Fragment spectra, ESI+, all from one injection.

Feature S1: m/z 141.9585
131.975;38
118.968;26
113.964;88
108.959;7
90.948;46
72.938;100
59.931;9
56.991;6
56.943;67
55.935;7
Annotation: Likely inorganic or metal-containing ion. Confidence 0.80. Retention 16.1 min.

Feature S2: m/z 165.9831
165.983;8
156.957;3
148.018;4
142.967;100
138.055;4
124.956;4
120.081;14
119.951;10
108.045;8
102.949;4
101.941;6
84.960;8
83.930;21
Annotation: Likely inorganic or metal-containing ion. Confidence 0.80. Retention 16.1 min.

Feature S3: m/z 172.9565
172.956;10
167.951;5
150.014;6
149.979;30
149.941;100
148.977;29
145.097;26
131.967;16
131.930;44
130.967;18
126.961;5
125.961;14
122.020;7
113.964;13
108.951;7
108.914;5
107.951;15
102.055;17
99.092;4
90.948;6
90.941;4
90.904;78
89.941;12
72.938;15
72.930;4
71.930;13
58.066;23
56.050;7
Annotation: Likely inorganic or metal-containing ion. Confidence 0.80. Retention 16.1 min.

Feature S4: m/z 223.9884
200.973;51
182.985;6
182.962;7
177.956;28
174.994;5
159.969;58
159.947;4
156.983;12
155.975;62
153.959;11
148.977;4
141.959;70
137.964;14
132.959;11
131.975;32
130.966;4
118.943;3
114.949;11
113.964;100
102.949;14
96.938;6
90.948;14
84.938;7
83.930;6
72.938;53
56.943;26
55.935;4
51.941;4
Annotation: Likely inorganic or metal-containing ion. Confidence 0.80. Retention 16.1 min.

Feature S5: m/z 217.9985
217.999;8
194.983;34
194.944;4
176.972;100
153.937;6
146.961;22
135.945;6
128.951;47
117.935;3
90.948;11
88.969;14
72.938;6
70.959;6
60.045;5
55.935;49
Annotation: Likely inorganic or metal-containing ion. Confidence 0.80. Retention 16.1 min.

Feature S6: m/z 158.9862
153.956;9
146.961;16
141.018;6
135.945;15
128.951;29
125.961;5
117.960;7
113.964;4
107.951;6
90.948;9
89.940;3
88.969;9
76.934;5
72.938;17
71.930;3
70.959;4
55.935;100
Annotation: Likely inorganic or metal-containing ion. Confidence 0.80. Retention 16.1 min.

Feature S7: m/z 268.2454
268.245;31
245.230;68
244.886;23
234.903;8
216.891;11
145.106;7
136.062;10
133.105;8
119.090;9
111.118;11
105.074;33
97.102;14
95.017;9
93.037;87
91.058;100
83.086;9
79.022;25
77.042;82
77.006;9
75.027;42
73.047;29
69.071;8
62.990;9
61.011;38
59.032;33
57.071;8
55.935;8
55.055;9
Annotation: By mass alone: 57.071 C4H9+, 55.055 C4H7+. No formula scored well. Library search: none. Retention 16.1 min.

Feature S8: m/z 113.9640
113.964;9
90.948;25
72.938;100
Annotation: Probably not a sample metabolite as such: iron adduct ion, FeC2H4NO+. A better scan would help confirm this. Confidence 0.95. Retention 16.1 min.

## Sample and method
Organism or sample type: Mus musculus domesticus
MS platform: Q Exactive
Sample: material: serum
Study: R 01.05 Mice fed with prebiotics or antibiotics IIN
